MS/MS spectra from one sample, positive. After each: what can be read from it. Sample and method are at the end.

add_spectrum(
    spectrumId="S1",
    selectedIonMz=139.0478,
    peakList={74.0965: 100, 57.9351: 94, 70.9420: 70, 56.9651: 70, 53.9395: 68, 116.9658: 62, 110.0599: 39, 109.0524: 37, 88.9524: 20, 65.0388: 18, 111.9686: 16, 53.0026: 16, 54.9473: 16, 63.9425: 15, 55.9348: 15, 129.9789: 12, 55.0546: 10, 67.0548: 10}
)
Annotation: Not annotated. Retention time: 1.7 min.

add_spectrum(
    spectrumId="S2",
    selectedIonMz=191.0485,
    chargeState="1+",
    peakList={88.0216: (100, "C3H6NS+"), 174.1489: 27, 59.0495: (26, "C3H7O+"), 98.0965: 24, 58.9953: (22, "C2H3S+"), 56.9651: 21, 56.0498: (13, "C3H6N+"), 53.0026: (13, "C3HO+"), 191.0484: (10, "precursor"), 76.0393: (10, "C2H6NO2+"), 70.0652: (9, "C4H8N+"), 57.9875: 8, 76.0217: (8, "C2H6NS+"), 55.9347: 7, 58.0655: (6, "C3H8N+"), 55.0546: (6, "C4H7+"), 81.0700: (6, "C6H9+"), 61.0109: (5, "C2H5S+")}
)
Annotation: Ion formula probably C6H11N2O3S+. This spectrum alone may not be enough to confirm it. Confidence 0.84. Retention time: 1.7 min.
Candidates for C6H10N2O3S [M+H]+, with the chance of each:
  2-[[(4R)-1,3-thiazolidine-4-carbonyl]amino]acetic acid, O=C(O)CNC(=O)C1CSCN1 (in silico), p=0.16
  other, p=0.84

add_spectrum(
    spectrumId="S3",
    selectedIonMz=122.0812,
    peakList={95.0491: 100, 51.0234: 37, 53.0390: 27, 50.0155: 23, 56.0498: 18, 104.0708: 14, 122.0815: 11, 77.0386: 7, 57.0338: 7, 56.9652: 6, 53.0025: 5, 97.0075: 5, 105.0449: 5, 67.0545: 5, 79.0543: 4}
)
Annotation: Ion formula probably C4H12NO3+. This spectrum alone may not be enough to confirm it. Retention time: 2.0 min.

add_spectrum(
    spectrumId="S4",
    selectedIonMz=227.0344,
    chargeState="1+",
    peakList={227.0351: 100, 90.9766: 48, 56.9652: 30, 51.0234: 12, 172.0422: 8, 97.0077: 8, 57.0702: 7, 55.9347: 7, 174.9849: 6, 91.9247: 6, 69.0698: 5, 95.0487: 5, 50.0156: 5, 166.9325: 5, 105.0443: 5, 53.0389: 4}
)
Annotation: Ion formula probably C8H12NaO4S+. This ion alone may not settle the call. Retention time: 2.2 min.

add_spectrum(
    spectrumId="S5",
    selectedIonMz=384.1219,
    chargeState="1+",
    peakList={323.1062: (100, "C15H19N2O4S+ (loss of CH3NO2)"), 189.0694: 85, 160.0427: (66, "C6H10NO2S+"), 107.0492: (52, "C7H7O+"), 367.0968: (51, "C16H19N2O6S+ (loss of NH3)"), 53.0390: (41, "C4H5+"), 95.0491: (29, "C6H7O+"), 114.0375: (27, "C5H8NS+"), 69.0449: (22, "C3H5N2+"), 87.0263: (21, "C4H7S+"), 58.9954: (18, "C2H3S+"), 384.1229: (17, "precursor"), 70.0652: (14, "C4H8N+"), 51.0233: (13, "C4H3+"), 324.1090: 13, 191.0814: (11, "C10H11N2O2+"), 79.0542: (11, "C6H7+"), 229.0644: (9, "C9H13N2O3S+")}
)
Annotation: Ion C16H22N3O6S+, likely [M+H]+ of C16H21N3O6S; structure open. Class: Carboxylic acids and derivatives. Confidence 0.77. Retention time: 3.2 min.
Candidates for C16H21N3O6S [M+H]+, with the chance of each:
  amoxicilloic acid, CC1(C)SC(C(NC(=O)C(N)c2ccc(O)cc2)C(=O)O)NC1C(=O)O, p=0.50
  CC(C)(S)C(N=CC(NC(=O)C(N)c1ccc(O)cc1)C(=O)O)C(=O)O, p=0.04
  other, p=0.46

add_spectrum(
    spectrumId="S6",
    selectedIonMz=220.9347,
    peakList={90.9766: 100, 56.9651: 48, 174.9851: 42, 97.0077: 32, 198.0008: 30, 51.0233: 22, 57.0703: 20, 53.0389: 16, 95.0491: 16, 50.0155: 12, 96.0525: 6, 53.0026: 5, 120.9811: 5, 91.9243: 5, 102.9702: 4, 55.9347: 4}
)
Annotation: Unknown. Retention time: 5.5 min.

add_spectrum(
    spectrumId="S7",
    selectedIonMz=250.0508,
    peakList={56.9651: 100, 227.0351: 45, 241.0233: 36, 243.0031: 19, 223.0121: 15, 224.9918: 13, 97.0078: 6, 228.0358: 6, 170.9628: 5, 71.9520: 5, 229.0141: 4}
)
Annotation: Composition C10H13NNaO3S+; not identified further. This ion alone may not settle the call. Some main peaks are unassigned, so the spectrum may be mixed. Retention time: 6.6 min.

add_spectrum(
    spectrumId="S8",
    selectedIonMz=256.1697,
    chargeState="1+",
    peakList={256.1696: (100, "precursor"), 56.9651: 84, 199.1350: (51, "C14H17N+•"), 198.1281: (37, "C14H16N+ (loss of C3H6O)"), 95.0491: (34, "C6H7O+"), 51.0233: (33, "C4H3+"), 115.0542: (24, "C9H7+"), 184.1120: (21, "C13H14N+ (loss of C4H8O)"), 158.0271: 20, 53.0390: (12, "C4H5+"), 50.0154: (11, "C4H2+•"), 214.0897: 11, 57.0703: (8, "C4H9+"), 176.9384: 8, 250.0049: 7, 231.9949: 7, 105.0448: 6, 84.9598: 6}
)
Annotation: Ion formula probably C17H22NO+. Confidence 0.67. Retention time: 6.9 min.

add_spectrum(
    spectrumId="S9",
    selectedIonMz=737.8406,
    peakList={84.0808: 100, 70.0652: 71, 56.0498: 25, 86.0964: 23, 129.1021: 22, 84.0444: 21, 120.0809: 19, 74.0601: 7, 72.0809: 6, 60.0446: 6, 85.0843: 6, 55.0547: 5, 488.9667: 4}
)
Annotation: By mass alone: 120.0809 C8H10N+, 86.0964 C5H12N+, 84.0808 C5H10N+, 84.0444 C4H6NO+, 74.0601 C3H8NO+, 72.0809 C4H10N+, 70.0652 C4H8N+, 60.0446 C2H6NO+, 56.0498 C3H6N+. Commonly read as 120.0809 (phenylalanine immonium), 86.0964 (leucine or isoleucine immonium), 84.0808 (lysine or pipecolate immonium), though other structures fit. Retention time: 8.1 min.

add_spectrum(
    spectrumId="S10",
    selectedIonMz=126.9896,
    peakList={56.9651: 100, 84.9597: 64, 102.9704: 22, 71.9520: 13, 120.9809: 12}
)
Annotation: Reads as inorganic or metal-containing ion. Confidence 0.80. Retention time: 8.6 min.

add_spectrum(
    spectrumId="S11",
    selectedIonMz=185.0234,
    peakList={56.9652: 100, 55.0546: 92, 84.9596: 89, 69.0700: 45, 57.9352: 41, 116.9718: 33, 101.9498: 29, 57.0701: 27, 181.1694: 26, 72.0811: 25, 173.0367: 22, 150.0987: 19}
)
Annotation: Unassigned. Retention time: 8.6 min.

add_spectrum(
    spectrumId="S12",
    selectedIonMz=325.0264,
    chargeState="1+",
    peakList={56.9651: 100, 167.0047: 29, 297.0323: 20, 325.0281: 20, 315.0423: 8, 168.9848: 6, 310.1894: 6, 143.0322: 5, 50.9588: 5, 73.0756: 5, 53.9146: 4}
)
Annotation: Neutral losses: CO to 297.0323. By mass alone: 73.0756 C3H9N2+. Retention time: 9.7 min.

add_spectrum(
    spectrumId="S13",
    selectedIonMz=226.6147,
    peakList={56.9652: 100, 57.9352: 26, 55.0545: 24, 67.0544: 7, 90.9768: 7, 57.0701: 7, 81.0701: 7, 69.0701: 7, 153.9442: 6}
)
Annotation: No annotation. Retention time: 12.0 min.

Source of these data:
Source: Homo sapiens
Acquired on: Q Exactive
Run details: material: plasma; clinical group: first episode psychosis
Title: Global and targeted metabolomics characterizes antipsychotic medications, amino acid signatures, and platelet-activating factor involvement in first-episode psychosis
